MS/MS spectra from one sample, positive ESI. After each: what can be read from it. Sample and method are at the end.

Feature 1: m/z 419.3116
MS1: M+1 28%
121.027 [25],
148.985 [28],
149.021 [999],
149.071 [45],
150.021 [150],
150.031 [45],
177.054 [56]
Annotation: The ion is C26H43O4+. This scan alone may not settle the call. Some main peaks are unassigned, so the spectrum may be mixed. Retention time: 3.6 min. Energy setting: 20.

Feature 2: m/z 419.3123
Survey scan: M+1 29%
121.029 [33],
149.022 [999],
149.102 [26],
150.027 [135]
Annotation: The ion is C26H43O4+. This scan alone may not settle the call. Retention time: 3.6 min. Energy setting: 20.

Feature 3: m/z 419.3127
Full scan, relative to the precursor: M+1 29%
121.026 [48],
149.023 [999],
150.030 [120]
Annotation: C26H43O4+; most likely C26H42O4 as [M+H]+. No structure assigned. This scan alone may not settle the call. Retention time: 3.6 min. Energy setting: 20.
Peaks: 149.023: C8H5O3+
Possible structures for C26H42O4 [M+H]+ (probability): 0.30 Diisononyl phthalate, CC(C)CCCCCCOC(=O)c1ccccc1C(=O)OCCCCCCC(C)C | 0.03 Octyl decyl phthalate, CCCCCCCCCCOC(=O)c1ccccc1C(=O)OCCCCCCCC | 0.03 Dinonyl phthalate, CCCCCCCCCOC(=O)c1ccccc1C(=O)OCCCCCCCCC | 0.64 none of these

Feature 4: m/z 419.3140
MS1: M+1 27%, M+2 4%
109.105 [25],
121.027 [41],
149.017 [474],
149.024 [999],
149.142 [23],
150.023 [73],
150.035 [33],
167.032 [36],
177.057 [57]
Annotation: The ion is C26H43O4+. Retention time: 3.6 min. Energy setting: 20.

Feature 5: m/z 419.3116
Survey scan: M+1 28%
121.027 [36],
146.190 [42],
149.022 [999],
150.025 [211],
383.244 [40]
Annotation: The ion is C26H43O4+. This scan alone may not settle the call. Some main peaks are unassigned, so the spectrum may be mixed. Retention time: 3.6 min. Energy setting: 20.

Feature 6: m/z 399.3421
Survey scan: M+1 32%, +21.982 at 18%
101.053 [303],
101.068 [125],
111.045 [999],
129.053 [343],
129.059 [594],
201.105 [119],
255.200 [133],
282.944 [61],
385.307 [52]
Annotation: The ion is C24H47O4+. This scan alone may not settle the call. Some main peaks are unassigned, so the spectrum may be mixed. Retention time: 3.6 min. Energy setting: 20.

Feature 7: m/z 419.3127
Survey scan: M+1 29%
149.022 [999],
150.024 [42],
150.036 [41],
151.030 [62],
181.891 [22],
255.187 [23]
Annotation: The ion is C26H43O4+. This scan alone may not settle the call. Retention time: 3.6 min. Energy setting: 20.

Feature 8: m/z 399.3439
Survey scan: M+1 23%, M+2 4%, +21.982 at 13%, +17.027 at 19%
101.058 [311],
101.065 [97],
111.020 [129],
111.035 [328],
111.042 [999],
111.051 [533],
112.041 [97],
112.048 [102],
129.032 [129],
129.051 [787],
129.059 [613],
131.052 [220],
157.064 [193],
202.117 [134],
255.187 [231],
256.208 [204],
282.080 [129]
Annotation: The ion is C24H47O4+. This scan alone may not settle the call. Some main peaks are unassigned, so the spectrum may be mixed. Retention time: 3.6 min. Energy setting: 20.

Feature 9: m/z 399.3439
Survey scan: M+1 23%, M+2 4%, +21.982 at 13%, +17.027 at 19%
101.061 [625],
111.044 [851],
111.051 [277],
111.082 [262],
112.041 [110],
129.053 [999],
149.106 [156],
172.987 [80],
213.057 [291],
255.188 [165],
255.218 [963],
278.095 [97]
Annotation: The ion is C24H47O4+. This scan alone may not settle the call. Some main peaks are unassigned, so the spectrum may be mixed. Retention time: 3.6 min. Energy setting: 20.

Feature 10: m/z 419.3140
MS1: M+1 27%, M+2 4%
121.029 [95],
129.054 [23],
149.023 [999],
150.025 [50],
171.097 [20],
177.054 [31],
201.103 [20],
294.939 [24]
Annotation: C26H43O4+; most likely C26H42O4 as [M+H]+. No structure assigned. Likely class: Benzene and substituted derivatives. Retention time: 3.7 min. Energy setting: 20.
Peaks: 121.029: C7H5O2+ | 149.023: C8H5O3+
Possible structures for C26H42O4 [M+H]+ (probability): 0.30 Diisononyl phthalate, CC(C)CCCCCCOC(=O)c1ccccc1C(=O)OCCCCCCC(C)C | 0.03 Octyl decyl phthalate, CCCCCCCCCCOC(=O)c1ccccc1C(=O)OCCCCCCCC | 0.03 Dinonyl phthalate, CCCCCCCCCOC(=O)c1ccccc1C(=O)OCCCCCCCCC | 0.64 none of these

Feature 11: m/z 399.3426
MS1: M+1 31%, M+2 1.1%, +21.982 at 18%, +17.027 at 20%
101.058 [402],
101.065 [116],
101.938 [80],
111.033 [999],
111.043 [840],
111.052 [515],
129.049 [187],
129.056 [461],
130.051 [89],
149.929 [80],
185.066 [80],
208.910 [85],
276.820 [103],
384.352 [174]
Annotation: The ion is C24H47O4+. This scan alone may not settle the call. Some main peaks are unassigned, so the spectrum may be mixed. Retention time: 3.6 min. Energy setting: 20.

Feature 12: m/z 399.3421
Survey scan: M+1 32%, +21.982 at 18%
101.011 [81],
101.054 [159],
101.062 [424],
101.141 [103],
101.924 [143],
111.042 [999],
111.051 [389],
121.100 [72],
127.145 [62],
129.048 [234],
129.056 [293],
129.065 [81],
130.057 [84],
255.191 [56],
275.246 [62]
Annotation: The ion is C24H47O4+. This scan alone may not settle the call. Some main peaks are unassigned, so the spectrum may be mixed. Retention time: 3.6 min. Energy setting: 20.

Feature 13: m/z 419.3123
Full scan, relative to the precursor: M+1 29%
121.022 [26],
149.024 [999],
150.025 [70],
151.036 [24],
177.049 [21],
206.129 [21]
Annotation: The ion is C26H43O4+. Likely class: Benzene and substituted derivatives. This scan alone may not settle the call. Retention time: 3.6 min. Energy setting: 20.
Peaks: 149.024: C8H5O3+

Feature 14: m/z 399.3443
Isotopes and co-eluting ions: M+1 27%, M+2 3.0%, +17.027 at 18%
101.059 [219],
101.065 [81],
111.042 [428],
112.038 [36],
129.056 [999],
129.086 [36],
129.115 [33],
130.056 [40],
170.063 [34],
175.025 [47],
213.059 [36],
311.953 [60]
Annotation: C24H47O4+; most likely C24H46O4 as [M+H]+. No structure assigned. Likely class: Fatty Acyls. This scan alone may not settle the call. Retention time: 3.7 min. Energy setting: 20.
Peaks: 129.056: C6H9O3+

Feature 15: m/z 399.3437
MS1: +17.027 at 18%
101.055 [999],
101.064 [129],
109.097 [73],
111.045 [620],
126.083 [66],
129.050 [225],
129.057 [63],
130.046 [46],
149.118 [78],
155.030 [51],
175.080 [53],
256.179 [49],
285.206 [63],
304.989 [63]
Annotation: The ion is C24H47O4+. This scan alone may not settle the call. Some main peaks are unassigned, so the spectrum may be mixed. Retention time: 3.6 min. Energy setting: 20.

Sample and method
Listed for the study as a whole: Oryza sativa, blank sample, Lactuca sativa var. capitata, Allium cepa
Instrument: Waters Xevo G2 Q-Tof
This injection: organism: Brassica napus; tissue: seed
Project: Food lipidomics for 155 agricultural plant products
